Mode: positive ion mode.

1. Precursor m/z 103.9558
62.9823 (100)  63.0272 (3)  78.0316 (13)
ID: Reads as inorganic or metal-containing ion. Confidence 0.80. Retention 15.7 min.

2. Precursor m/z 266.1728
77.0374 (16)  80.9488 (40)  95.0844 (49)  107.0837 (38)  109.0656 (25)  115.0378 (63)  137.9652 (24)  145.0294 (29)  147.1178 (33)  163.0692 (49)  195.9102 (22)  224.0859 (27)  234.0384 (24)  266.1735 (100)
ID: Composition C13H25NNaO3+; not identified further. Another ion of the same compound would help confirm this. Retention 15.5 min.

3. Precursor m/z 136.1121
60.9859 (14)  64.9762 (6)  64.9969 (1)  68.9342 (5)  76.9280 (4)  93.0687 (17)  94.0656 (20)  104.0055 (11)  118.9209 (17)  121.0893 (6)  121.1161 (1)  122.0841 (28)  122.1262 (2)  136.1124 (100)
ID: Best ion formula, uncertain: C9H14N+. Retention 15.5 min.

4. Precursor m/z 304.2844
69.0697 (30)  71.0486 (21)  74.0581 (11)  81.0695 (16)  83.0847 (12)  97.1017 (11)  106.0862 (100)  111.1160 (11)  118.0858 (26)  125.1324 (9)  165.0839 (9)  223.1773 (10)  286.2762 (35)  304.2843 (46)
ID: Likely formula C17H37NO3 ([M+H]+, ion C17H38NO3+). Confidence 0.88. Retention 15.6 min.
Structure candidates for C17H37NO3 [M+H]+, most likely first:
  CCCCCCCCCCCC(O)CN(CCO)CCO (in silico): 14%
  CCCCCCCCCC(O)CCCN(CCO)CCO (in silico): 3%
  none of these: 83%
Peaks:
  m/z 304.2843 precursor
  m/z 125.1324 C9H17+ loss of C8H21NO3
  m/z 118.0858 C5H12NO2+ loss of C12H26O
  m/z 111.1160 C8H15+ loss of C9H23NO3
  m/z 106.0862 C4H12NO2+ loss of C13H26O
  m/z 97.1017 C7H13+
  m/z 83.0847 C6H11+
  m/z 81.0695 C6H9+
  m/z 71.0486 C4H7O+
  m/z 69.0697 C5H9+

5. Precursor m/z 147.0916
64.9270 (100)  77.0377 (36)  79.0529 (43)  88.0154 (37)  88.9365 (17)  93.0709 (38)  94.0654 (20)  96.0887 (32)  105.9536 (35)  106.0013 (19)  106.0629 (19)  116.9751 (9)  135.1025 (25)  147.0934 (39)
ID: Best ion formula, uncertain: C9H11N2+. Much of the strong signal is not assigned to this ion. Retention 15.6 min.

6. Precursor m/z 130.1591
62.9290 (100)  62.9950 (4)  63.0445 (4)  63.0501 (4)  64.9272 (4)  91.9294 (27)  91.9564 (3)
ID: Composition C8H20N+; not identified further. This scan alone may not settle the call. Much of the strong signal is not assigned to this ion. Retention 15.7 min.

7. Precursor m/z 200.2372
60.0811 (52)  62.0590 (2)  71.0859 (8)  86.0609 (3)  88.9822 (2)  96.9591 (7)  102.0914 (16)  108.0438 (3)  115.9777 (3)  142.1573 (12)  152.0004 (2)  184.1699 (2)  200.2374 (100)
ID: Composition C13H30N+; not identified further. Class: Organonitrogen compounds. This scan alone may not settle the call. Confidence 0.98. Retention 15.5 min.
Structure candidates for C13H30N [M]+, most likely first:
  decyltrimethylammonium ion, CCCCCCCCCC[N+](C)(C)C: 46%
  none of these: 54%
Peaks:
  m/z 200.2374 precursor
  m/z 71.0859 C5H11+ loss of C8H19N
  m/z 60.0811 C3H10N+ loss of C10H20

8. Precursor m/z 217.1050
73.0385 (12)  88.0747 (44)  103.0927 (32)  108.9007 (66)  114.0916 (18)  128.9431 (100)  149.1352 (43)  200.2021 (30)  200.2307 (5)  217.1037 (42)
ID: No confident match or formula. Retention 15.7 min.

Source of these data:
Organism or sample type: Homo sapiens
Acquired on: 6540 Q-TOF LC/MS
Sample: treatment: IL-12/IL-18 cytokines; time: 16 h; material: MAIT cells (CD161+ TCR Va7.2+), intracellular extract
Data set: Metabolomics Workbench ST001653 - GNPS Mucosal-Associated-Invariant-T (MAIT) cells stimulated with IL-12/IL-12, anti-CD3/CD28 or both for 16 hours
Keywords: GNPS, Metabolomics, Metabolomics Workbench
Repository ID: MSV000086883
